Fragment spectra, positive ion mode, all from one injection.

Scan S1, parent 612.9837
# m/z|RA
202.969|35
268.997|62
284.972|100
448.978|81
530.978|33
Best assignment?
Likely inorganic or metal-containing ion. Confidence 0.80. It comes off at 17.9 min. Collision energy 20.

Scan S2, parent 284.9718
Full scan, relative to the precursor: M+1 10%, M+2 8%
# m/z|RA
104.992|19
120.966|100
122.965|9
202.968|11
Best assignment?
Likely inorganic or metal-containing ion. Confidence 0.80. It comes off at 17.9 min. Collision energy 20.

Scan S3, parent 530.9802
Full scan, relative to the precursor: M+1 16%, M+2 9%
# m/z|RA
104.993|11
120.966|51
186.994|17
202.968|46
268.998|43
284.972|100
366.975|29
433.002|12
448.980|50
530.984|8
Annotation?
Likely inorganic or metal-containing ion. Confidence 0.80. It comes off at 17.9 min. Collision energy 20.

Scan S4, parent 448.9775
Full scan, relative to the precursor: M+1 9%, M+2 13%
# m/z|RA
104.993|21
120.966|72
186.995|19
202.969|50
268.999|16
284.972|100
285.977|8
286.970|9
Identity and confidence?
Likely inorganic or metal-containing ion. Confidence 0.80. It comes off at 17.9 min. Collision energy 20.

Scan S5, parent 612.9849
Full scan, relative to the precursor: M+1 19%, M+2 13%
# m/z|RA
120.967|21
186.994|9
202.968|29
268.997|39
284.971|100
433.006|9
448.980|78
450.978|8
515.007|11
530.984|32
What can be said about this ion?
Likely inorganic or metal-containing ion. Confidence 0.80. It comes off at 17.9 min. Collision energy 20.

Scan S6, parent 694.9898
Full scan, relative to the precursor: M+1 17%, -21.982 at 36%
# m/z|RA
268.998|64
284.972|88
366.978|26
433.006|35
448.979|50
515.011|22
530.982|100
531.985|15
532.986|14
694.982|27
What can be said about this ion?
Probably not a sample metabolite as such: salt cluster ion, C14H24O18PNa8+. Confidence 0.85. It comes off at 17.9 min. Collision energy 20.

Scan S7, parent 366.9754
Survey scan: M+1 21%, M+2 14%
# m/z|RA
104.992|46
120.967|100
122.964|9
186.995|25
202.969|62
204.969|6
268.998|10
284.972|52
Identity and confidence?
Probably not a sample metabolite as such: salt cluster ion, C6H12O10PNa4+. Confidence 0.93. It comes off at 17.9 min. Collision energy 20.

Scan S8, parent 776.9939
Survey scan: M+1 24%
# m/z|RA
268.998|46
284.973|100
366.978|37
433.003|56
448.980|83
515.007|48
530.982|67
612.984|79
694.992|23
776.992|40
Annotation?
Probably not a sample metabolite as such: salt cluster ion, C16H27O20PNa9+. Confidence 0.86. It comes off at 17.9 min. Collision energy 20.

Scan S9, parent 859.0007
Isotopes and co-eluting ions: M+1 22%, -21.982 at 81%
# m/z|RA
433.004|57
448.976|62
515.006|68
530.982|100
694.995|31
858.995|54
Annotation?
Probably not a sample metabolite as such: salt cluster ion, C18H30O22PNa10+. This scan alone may not settle the call. Confidence 0.86. It comes off at 17.9 min. Collision energy 20.

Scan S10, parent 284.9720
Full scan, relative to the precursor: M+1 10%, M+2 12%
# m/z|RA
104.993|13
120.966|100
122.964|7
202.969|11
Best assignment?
Likely inorganic or metal-containing ion. Confidence 0.80. It comes off at 17.9 min. Collision energy 20.

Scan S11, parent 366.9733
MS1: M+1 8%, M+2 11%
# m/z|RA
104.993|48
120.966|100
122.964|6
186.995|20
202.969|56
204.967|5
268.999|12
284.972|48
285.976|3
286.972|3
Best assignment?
Probably not a sample metabolite as such: salt cluster ion, C6H12O10PNa4+. Confidence 0.93. It comes off at 18.0 min. Collision energy 20.

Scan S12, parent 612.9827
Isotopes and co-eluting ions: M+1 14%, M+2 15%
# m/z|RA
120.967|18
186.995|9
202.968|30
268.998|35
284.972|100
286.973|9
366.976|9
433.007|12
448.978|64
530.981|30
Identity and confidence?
Likely inorganic or metal-containing ion. Confidence 0.80. It comes off at 18.0 min. Collision energy 20.

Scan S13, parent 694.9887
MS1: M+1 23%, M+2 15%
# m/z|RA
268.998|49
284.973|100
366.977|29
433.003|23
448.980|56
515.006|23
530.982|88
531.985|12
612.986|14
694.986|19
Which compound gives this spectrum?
Probably not a sample metabolite as such: salt cluster ion, C14H24O18PNa8+. Confidence 0.85. It comes off at 18.0 min. Collision energy 20.

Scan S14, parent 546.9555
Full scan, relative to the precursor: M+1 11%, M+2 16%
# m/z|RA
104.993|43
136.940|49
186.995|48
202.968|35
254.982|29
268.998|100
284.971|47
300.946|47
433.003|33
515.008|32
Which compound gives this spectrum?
Likely inorganic or metal-containing ion. Confidence 0.80. It comes off at 18.0 min. Collision energy 20.

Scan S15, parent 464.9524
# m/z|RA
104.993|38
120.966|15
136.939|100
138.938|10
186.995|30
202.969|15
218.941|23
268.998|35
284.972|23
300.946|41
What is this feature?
Likely inorganic or metal-containing ion. Confidence 0.80. It comes off at 18.0 min. Collision energy 20.

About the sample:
Species: Homo sapiens
Mass spectrometer: Bruker Impact II QqTOF
Sample: clinical group: compensated NAFLD-related cirrhosis; material: serum; method: HILIC; SeQuant ZIC-pHILIC Column; Bruker Impact II QqTOF; chromatography: HILIC; SeQuant ZIC-pHILIC Column
Project: Cirrhosis-related metabolomics study
